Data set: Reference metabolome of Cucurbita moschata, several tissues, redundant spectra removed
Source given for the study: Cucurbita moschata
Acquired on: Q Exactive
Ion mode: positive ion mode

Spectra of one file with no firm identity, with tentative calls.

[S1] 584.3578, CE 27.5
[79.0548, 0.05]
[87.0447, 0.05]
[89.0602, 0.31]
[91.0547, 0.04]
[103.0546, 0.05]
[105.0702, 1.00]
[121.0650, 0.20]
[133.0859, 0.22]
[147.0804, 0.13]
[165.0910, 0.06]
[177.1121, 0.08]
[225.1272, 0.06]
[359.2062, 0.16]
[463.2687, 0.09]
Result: Small ions: 147.0804 C10H11O+, 133.0859 C6H13O3+, 121.0650 C8H9O+, 105.0702 C8H9+, 89.0602 C4H9O2+. Possible markers: 133.0859 (polyethylene glycol unit), 89.0602 (polyethylene glycol unit). No formula scored well. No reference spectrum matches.

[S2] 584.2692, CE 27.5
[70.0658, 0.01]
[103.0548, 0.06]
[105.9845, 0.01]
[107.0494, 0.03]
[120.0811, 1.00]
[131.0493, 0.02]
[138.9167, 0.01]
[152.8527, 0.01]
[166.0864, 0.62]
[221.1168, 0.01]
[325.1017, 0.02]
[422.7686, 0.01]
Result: Small ions: 120.0811 C8H10N+, 103.0548 C8H7+. Possible markers: 120.0811 (phenylalanine immonium). Ranked ion formulas (unconfirmed): C28H42NO12+ (score 0.71, explains 82%). If right, neutral C28H38O12, [M+NH4]+. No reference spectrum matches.

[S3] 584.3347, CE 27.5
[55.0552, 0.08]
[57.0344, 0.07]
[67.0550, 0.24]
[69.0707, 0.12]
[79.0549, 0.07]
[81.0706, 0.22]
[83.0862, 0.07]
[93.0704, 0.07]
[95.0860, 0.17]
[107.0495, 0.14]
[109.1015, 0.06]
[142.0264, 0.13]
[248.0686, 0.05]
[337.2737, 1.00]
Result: Small ions: 109.1015 C8H13+, 107.0495 C7H7O+, 95.0860 C7H11+, 93.0704 C7H9+, 83.0862 C6H11+, 81.0706 C6H9+, 79.0549 C6H7+. Ranked ion formulas (unconfirmed): C30H51NO8P+ (score 0.17, explains 78%). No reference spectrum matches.

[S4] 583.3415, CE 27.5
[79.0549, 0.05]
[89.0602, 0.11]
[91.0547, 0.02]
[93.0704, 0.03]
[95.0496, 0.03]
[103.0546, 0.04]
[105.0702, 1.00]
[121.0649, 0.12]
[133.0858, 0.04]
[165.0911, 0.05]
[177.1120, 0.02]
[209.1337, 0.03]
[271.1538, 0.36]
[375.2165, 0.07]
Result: Small ions: 121.0649 C8H9O+, 105.0702 C8H9+, 89.0602 C4H9O2+, 79.0549 C6H7+. No formula scored well. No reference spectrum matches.

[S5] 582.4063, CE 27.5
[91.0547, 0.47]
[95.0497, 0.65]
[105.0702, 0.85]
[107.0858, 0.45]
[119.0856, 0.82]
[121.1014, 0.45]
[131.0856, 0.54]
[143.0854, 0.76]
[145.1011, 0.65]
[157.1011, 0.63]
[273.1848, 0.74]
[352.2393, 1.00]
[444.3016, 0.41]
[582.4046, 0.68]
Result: Small ions: 157.1011 C12H13+, 145.1011 C11H13+, 143.0854 C11H11+, 131.0856 C10H11+, 119.0856 C9H11+, 105.0702 C8H9+, 95.0497 C6H7O+, 91.0547 C7H7+. Possible markers: 91.0547 (benzyl or tropylium). No formula scored well. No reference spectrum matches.

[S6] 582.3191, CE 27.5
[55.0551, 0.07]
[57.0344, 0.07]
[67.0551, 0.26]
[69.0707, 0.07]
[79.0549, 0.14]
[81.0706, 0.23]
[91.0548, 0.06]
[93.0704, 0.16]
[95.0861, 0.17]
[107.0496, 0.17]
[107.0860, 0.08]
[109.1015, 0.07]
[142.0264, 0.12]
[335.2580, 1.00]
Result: Small ions: 109.1015 C8H13+, 107.0860 C8H11+, 107.0496 C7H7O+, 95.0861 C7H11+, 93.0704 C7H9+, 91.0548 C7H7+, 81.0706 C6H9+, 79.0549 C6H7+. Ranked ion formulas (unconfirmed): C30H49NO8P+ (score 0.18, explains 81%). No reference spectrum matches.

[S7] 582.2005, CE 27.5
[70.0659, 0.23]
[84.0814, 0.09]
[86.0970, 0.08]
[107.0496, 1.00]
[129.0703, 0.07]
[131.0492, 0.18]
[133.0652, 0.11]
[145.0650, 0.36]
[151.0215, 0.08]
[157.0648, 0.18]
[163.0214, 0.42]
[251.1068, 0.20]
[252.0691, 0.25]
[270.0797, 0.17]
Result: Small ions: 157.0648 C11H9O+, 129.0703 C10H9+, 107.0496 C7H7O+, 86.0970 C5H12N+, 84.0814 C5H10N+. Ranked ion formulas (unconfirmed): C27H36NO11S+ (score 0.13, explains 88%). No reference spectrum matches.

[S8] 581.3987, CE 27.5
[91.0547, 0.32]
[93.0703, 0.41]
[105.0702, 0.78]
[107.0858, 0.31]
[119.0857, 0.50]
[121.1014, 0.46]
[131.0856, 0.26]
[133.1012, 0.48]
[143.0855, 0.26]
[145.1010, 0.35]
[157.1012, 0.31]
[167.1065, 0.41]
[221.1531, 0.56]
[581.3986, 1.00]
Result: Likely formula C40H52O3 ([M+H]+, ion C40H53O3+). Confidence 0.76.

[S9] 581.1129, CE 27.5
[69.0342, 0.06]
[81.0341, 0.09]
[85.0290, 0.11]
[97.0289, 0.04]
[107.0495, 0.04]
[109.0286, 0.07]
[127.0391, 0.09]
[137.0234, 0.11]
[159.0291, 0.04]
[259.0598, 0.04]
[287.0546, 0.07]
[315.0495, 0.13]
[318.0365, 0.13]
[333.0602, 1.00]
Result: Likely formula C25H24O16 ([M+H]+, ion C25H25O16+).

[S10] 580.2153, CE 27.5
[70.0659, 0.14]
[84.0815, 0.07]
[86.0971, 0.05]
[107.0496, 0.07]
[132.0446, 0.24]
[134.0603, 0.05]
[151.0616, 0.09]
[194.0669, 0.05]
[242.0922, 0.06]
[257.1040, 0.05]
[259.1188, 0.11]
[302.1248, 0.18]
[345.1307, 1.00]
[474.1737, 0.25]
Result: Small ions: 151.0616 C6H7N4O+, 107.0496 C7H7O+, 84.0815 C5H10N+. No formula scored well. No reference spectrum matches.

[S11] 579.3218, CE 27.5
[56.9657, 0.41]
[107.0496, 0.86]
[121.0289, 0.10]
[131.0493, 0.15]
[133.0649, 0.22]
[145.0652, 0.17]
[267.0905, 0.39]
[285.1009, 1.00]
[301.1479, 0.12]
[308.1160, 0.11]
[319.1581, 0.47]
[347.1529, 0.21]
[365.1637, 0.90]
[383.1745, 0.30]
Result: Small ions: 107.0496 C7H7O+. Ranked ion formulas (unconfirmed): C37H43N2O4+ (score 0.19, explains 88%). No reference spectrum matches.

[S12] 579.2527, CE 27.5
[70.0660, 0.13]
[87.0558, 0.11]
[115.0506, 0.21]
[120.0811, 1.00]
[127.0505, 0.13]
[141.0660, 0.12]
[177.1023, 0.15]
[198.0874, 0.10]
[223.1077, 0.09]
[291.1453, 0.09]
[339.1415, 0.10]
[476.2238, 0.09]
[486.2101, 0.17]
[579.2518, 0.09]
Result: Tentative composition C24H35N8O9+. Confidence 0.58.
Candidates for C24H34N8O9 [M+H]+, with the chance of each: NC(=O)CCC(N)C(=O)NC(Cc1ccccc1)C(=O)NCC(=O)NCC(=O)NCC(=O)NC(CC(N)=O)C(=O)O: 0.10; CC(NC(=O)C(Cc1ccccc1)NC(=O)CNC(=O)C(CC(N)=O)NC(=O)CNC(=O)C(N)CC(N)=O)C(=O)O: 0.05; not listed: 0.85

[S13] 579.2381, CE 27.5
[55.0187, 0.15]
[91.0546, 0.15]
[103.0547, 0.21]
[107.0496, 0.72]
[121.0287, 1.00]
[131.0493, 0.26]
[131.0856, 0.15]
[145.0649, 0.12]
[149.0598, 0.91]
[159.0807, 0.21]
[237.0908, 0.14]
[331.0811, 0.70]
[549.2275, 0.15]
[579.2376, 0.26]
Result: Small ions: 131.0856 C10H11+, 107.0496 C7H7O+, 103.0547 C8H7+, 91.0546 C7H7+. Possible markers: 91.0546 (benzyl or tropylium). Ranked ion formulas (unconfirmed): C36H35O7+ (score 0.88, explains 86%). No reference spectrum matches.

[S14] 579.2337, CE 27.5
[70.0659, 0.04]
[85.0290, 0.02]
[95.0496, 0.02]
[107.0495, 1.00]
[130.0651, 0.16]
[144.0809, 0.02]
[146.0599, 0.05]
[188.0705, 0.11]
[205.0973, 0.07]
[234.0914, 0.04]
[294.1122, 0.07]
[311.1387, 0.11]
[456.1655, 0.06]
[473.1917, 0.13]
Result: Small ions: 130.0651 C9H8N+, 107.0495 C7H7O+. Possible markers: 130.0651 (indole methylene). No formula scored well. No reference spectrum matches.

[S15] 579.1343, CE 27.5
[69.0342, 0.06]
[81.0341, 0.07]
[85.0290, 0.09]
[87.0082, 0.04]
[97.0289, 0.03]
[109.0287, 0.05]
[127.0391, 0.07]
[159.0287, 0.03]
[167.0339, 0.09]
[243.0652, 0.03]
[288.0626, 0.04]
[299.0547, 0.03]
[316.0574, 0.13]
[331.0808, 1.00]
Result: Likely formula C26H26O15 ([M+H]+, ion C26H27O15+).

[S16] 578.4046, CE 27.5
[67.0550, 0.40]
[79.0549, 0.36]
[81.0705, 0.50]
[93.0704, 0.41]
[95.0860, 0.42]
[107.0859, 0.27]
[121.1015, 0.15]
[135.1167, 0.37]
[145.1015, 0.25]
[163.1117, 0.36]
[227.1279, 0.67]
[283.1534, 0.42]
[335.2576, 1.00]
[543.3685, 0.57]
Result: Precursor loses H2O + NH3 to 543.3685. Likely formula C33H52O7 ([M+NH4]+, ion C33H56NO7+). Confidence 0.98.

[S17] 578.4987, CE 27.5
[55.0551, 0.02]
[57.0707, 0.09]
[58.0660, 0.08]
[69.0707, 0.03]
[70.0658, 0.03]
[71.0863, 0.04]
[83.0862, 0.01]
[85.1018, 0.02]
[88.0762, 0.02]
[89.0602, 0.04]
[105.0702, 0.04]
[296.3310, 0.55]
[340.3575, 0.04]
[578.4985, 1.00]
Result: Small ions: 105.0702 C8H9+, 89.0602 C4H9O2+, 70.0658 C4H8N+. No formula scored well. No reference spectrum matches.

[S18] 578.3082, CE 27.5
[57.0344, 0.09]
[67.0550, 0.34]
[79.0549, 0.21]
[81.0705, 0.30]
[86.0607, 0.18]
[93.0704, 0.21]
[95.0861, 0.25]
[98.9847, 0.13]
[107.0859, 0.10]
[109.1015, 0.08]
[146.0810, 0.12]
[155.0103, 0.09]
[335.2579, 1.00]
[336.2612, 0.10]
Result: Small ions: 109.1015 C8H13+, 107.0859 C8H11+, 95.0861 C7H11+, 93.0704 C7H9+, 86.0607 C4H8NO+, 81.0705 C6H9+, 79.0549 C6H7+. No formula scored well. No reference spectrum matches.

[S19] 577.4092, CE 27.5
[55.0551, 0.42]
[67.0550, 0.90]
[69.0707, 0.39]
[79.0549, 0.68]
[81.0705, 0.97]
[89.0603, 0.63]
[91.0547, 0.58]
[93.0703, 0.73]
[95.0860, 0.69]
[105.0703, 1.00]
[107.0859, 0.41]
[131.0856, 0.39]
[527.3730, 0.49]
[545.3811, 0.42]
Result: Likely formula C34H56O7 ([M+H]+, ion C34H57O7+). Confidence 0.75.

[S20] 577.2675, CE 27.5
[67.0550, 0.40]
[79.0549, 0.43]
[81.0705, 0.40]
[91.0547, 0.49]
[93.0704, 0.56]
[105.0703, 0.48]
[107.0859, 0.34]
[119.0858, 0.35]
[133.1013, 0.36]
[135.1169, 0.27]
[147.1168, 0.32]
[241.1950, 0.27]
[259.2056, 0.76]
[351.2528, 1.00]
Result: Tentative composition C27H45O11S+. Confidence 0.78.

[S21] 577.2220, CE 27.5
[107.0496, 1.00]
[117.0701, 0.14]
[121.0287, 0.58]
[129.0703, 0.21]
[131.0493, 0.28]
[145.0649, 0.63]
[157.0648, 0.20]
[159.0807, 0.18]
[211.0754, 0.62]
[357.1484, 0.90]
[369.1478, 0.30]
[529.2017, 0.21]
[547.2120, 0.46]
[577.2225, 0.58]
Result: Precursor loses CH2O to 547.2120. Tentative composition C36H33O7+. Confidence 0.57.

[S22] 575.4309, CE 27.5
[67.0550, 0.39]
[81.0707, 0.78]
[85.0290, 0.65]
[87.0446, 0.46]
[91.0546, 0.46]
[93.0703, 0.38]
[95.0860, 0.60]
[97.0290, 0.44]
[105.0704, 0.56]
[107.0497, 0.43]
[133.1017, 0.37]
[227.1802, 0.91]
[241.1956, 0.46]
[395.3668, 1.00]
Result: Small ions: 107.0497 C7H7O+, 105.0704 C8H9+, 97.0290 C5H5O2+, 95.0860 C7H11+, 93.0703 C7H9+, 91.0546 C7H7+, 87.0446 C4H7O2+, 85.0290 C4H5O2+. Possible markers: 91.0546 (benzyl or tropylium). No formula scored well. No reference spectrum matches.

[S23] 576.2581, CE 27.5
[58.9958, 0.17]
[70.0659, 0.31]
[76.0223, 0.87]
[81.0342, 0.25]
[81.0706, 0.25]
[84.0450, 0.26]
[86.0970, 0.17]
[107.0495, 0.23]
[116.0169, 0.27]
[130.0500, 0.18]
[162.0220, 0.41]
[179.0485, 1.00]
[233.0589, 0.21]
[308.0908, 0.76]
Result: Small ions: 130.0500 C5H8NO3+, 107.0495 C7H7O+, 86.0970 C5H12N+, 84.0450 C4H6NO+, 81.0706 C6H9+. Possible markers: 84.0450 (glutamate or glutamine fragment). No formula scored well. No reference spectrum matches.

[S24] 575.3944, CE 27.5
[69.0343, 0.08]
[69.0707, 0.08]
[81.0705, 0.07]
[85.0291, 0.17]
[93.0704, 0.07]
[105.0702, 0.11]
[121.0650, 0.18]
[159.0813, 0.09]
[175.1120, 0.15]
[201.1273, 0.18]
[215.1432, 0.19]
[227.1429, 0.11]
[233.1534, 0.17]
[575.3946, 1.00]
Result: Tentative composition C34H55O7+. Confidence 0.84.

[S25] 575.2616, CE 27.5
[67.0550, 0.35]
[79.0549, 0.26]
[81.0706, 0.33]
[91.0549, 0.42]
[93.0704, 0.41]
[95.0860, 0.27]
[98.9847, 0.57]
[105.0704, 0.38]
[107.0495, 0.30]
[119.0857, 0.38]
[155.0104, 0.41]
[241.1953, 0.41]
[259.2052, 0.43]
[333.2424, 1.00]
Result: Small ions: 119.0857 C9H11+, 107.0495 C7H7O+, 105.0704 C8H9+, 95.0860 C7H11+, 93.0704 C7H9+, 91.0549 C7H7+, 81.0706 C6H9+, 79.0549 C6H7+. Possible markers: 91.0549 (benzyl or tropylium). No formula scored well. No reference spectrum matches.

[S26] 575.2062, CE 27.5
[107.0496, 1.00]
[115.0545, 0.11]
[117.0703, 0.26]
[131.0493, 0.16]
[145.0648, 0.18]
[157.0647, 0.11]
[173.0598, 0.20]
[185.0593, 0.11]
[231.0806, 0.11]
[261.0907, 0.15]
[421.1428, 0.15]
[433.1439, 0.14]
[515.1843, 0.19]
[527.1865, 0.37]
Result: Small ions: 145.0648 C10H9O+, 117.0703 C9H9+, 115.0545 C9H7+, 107.0496 C7H7O+. No formula scored well. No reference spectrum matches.

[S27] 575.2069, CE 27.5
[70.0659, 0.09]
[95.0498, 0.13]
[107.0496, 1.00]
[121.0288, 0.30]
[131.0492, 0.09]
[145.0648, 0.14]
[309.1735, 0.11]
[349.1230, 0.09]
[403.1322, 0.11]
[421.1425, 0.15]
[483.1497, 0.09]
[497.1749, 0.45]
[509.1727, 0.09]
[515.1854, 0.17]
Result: Small ions: 145.0648 C10H9O+, 107.0496 C7H7O+, 95.0498 C6H7O+. No formula scored well. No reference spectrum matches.

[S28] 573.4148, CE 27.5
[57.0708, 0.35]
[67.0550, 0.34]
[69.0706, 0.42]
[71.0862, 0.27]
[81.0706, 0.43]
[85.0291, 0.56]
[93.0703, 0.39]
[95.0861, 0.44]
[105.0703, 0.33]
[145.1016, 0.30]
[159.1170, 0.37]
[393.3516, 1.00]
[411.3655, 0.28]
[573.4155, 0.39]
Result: Precursor loses C6H12O6 to 393.3516. Small ions: 159.1170 C12H15+, 145.1016 C11H13+, 105.0703 C8H9+, 95.0861 C7H11+, 93.0703 C7H9+, 85.0291 C4H5O2+, 81.0706 C6H9+, 71.0862 C5H11+. Ranked ion formulas (unconfirmed): C35H57O6+ (score 0.81, explains 72%). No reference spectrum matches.

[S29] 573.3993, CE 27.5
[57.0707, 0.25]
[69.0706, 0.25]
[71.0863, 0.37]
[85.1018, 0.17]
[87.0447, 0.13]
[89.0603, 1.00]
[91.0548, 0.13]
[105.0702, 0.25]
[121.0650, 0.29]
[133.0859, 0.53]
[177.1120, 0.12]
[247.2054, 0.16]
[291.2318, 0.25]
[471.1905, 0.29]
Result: Tentatively CCCCCCCCCc1ccc(OCCOCCOCCOCCOCCOCCOCCOCCO)cc1 or a related isomer (C31H56O9, [M+H]+). Likely class: Phenol ethers. Confidence 0.51.
Candidates for C31H56O9 [M+H]+, with the chance of each: CCCCCCCCCc1ccc(OCCOCCOCCOCCOCCOCCOCCOCCO)cc1: 0.24; CCCCCCC(C)(C)c1ccc(OCCOCCOCCOCCOCCOCCOCCOCCO)cc1: 0.06; CCC(C)CCC(CC)c1ccc(OCCOCCOCCOCCOCCOCCOCCOCCO)cc1: 0.03; not listed: 0.67
